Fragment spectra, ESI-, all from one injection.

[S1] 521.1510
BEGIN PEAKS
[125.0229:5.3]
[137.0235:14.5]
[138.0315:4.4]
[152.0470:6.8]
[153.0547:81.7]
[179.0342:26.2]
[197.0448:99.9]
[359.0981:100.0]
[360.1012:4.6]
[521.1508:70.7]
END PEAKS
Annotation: Mass differences fit C6H10O5 to 359.0981, C12H20O10 to 197.0448. Fragments with one fitting formula: 152.0470 C6H6N3O2-. Energy setting: 27.5.

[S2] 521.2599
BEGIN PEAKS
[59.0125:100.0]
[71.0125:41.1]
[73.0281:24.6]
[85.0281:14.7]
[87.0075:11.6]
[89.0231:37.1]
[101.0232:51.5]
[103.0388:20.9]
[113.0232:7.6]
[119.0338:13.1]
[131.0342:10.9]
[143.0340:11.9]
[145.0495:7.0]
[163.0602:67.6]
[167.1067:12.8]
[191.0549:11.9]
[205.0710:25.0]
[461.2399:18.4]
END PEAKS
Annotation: Best ion formula, uncertain: C24H41O12-. This spectrum alone may not be enough to confirm it. Energy setting: 27.5.

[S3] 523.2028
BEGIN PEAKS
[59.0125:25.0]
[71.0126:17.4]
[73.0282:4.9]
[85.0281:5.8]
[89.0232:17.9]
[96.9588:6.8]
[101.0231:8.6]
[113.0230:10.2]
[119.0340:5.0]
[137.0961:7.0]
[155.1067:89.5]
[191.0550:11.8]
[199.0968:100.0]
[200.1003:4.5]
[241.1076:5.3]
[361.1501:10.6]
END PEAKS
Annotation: Mass differences fit C6H10O5 to 361.1501, C12H20O10 to 199.0968. Energy setting: 27.5.

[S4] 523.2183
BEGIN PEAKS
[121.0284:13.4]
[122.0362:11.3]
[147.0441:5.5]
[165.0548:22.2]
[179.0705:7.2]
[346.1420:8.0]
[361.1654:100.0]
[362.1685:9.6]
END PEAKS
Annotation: Mass differences fit C6H10O5 to 361.1654. Fragments with one fitting formula: 122.0362 C5H4N3O-. Energy setting: 27.5.

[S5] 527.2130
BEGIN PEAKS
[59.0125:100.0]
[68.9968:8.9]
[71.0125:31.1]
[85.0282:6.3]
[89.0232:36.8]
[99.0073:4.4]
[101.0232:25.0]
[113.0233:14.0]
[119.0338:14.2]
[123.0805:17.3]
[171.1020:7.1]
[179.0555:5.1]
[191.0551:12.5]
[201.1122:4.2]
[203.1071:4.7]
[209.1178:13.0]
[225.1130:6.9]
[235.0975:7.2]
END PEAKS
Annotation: Ion formula C25H35O12-; adduct and structure open. Energy setting: 27.5.

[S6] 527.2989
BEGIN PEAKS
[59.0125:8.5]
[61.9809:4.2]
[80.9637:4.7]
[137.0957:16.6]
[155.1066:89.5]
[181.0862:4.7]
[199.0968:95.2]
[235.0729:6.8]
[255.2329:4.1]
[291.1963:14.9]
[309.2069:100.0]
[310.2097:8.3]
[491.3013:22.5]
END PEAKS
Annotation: No confident match or formula. Energy setting: 27.5.

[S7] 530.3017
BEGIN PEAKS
[78.9577:19.9]
[224.0686:7.8]
[255.2326:100.0] <C16H31O2->
[256.2361:7.1]
[480.3092:61.9]
[481.3136:6.6]
END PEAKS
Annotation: Probably LPC 16:0, C24H50NO7P, as [M+Cl]-. (p = 0.85). Energy setting: 27.5.

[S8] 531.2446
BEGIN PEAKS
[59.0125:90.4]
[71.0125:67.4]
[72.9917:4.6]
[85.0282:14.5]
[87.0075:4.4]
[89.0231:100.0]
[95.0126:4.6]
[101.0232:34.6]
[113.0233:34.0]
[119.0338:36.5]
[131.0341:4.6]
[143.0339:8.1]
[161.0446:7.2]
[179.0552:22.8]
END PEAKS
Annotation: Best ion formula, uncertain: C25H39O12-. This spectrum alone may not be enough to confirm it. Energy setting: 27.5.

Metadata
Source given for the study: Hydrangea macrophylla
Instrument: Q Exactive
Project: Reference metabolome of Hydrangea macrophylla, several tissues, redundant spectra removed
